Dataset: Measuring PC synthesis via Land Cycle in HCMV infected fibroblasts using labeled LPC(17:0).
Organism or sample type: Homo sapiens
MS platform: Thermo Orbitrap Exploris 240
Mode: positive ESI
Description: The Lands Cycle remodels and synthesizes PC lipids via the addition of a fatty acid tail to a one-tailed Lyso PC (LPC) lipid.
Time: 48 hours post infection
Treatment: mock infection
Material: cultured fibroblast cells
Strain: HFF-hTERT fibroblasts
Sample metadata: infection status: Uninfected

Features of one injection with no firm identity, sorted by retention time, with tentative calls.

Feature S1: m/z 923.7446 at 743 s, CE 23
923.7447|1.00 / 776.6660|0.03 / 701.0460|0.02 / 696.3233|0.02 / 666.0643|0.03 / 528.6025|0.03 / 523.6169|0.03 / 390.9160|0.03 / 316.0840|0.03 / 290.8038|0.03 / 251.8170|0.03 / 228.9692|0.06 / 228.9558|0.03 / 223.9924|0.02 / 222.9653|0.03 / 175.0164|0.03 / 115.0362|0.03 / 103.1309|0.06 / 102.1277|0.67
Ion formula C57H104KO6+; adduct and structure open. Another ion of the same compound would help confirm this.

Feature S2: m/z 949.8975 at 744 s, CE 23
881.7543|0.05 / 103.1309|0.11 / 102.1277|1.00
Best ion formula, uncertain: C60H118NO6+. What was isolated is the M+1 isotope of that ion.

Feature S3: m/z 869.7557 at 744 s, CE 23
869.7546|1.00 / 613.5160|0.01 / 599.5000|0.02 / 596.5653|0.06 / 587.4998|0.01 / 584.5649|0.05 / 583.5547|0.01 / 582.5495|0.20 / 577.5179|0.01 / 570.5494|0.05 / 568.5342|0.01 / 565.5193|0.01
Assigned ions: 613.5160 C38H70NaO4+, 599.5000 C37H68NaO4+, 587.4998 C36H68NaO4+. Best ion formula, uncertain: C54H102NaO6+.

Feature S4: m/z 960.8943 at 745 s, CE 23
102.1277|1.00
Best ion formula, uncertain: C61H118NO6+. Likely class: Glycerolipids.

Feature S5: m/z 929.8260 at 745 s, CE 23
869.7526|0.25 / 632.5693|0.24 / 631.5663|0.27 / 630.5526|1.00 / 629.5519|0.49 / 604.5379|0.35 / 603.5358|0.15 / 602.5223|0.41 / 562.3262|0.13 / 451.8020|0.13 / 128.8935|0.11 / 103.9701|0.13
Best ion formula, uncertain: C58H109N2O6+. Another ion of the same compound would help confirm this.

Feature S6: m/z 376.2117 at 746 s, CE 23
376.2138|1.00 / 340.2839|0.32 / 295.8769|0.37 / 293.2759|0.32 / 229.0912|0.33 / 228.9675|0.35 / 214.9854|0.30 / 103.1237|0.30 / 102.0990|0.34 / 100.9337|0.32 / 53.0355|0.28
Best ion formula, uncertain: C21H30NO5+. A better scan would help confirm this. Some main peaks are unassigned, so the spectrum may be mixed.

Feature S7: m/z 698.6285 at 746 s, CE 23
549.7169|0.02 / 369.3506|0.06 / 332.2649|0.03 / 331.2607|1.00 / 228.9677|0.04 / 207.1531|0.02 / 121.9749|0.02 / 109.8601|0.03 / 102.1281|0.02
Ion formula C42H84NO6+; adduct and structure open. A better scan would help confirm this.

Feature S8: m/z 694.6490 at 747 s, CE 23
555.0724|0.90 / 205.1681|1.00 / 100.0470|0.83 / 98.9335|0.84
Best ion formula, uncertain: C47H84NO2+. Another ion of the same compound would help confirm this. Some main peaks are unassigned, so the spectrum may be mixed.

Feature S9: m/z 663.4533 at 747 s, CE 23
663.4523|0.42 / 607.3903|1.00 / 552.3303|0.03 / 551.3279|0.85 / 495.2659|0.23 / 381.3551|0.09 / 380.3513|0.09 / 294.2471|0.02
Precursor loses C4H8 to 607.3903. Fragments: 607.3903 C38H56O4P+, 551.3279 C34H48O4P+, 495.2659 C30H40O4P+. Likely Tris(2,4-di-tert-butylphenyl)phosphate, CC(C)(C)c1ccc(OP(=O)(Oc2ccc(C(C)(C)C)cc2C(C)(C)C)Oc2ccc(C(C)(C)C)cc2C(C)(C)C)c(C(C)(C)C)c1 (C42H63O4P, [M+H]+).
Chance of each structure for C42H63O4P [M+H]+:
- Tris(2,4-di-tert-butylphenyl)phosphate, CC(C)(C)c1ccc(OP(=O)(Oc2ccc(C(C)(C)C)cc2C(C)(C)C)Oc2ccc(C(C)(C)C)cc2C(C)(C)C)c(C(C)(C)C)c1 78%
- not listed 22%

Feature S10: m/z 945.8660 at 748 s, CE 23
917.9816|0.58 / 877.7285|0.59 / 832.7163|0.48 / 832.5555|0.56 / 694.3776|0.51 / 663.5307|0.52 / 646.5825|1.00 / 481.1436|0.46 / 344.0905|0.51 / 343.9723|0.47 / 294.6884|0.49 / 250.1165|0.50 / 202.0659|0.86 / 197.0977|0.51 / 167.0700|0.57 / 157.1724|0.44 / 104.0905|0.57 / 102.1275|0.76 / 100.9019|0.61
Best ion formula, uncertain: C60H114NO6+. What was isolated is the M+1 isotope of that ion.

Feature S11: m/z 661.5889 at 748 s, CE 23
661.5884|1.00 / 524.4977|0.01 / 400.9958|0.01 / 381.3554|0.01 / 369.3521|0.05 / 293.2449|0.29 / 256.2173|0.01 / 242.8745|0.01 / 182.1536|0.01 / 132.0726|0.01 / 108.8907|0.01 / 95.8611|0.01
[M+Na]+ of C44H78O2; probably CCCCCCCCCCCCCCCCC(=O)OC1CCC2(C)C(=CCC3C2CCC2(C)C(C(C)CCCC(C)C)CCC32)C1 or a near isomer. A better scan would help confirm this.
Chance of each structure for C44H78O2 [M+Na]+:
- CCCCCCCCCCCCCCCCC(=O)OC1CCC2(C)C(=CCC3C2CCC2(C)C(C(C)CCCC(C)C)CCC32)C1 19%
- CCCCCCCCCCCCCCC(C=O)COC1CCC2(C)C(=CCC3C2CCC2(C)C(C(C)CCCC(C)C)CCC32)C1 3%
- not listed 78%

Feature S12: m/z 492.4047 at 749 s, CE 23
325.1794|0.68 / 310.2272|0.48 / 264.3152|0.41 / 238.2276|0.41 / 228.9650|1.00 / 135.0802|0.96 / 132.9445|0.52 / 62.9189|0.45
Best ion formula, uncertain: C30H54NO4+. A better scan would help confirm this. Some main peaks are unassigned, so the spectrum may be mixed.

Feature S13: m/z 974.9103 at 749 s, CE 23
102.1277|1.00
Best ion formula, uncertain: C62H120NO6+. A better scan would help confirm this.

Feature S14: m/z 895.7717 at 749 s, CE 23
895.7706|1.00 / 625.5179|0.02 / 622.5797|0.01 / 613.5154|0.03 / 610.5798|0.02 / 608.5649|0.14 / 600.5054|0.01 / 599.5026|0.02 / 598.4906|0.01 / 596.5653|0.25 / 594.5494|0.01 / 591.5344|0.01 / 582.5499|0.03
Main product ions: 625.5179 C39H70NaO4+, 613.5154 C38H70NaO4+. Best ion formula, uncertain: C56H104NaO6+.

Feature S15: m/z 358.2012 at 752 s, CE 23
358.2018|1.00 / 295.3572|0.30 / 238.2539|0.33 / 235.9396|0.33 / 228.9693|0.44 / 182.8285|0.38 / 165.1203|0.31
Best ion formula, uncertain: C21H28NO4+. A better scan would help confirm this.

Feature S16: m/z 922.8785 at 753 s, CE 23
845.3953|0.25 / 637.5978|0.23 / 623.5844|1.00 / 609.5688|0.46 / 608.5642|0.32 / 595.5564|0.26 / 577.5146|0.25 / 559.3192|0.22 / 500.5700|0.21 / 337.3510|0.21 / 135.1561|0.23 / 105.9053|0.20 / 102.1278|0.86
Best ion formula, uncertain: C58H116NO6+.
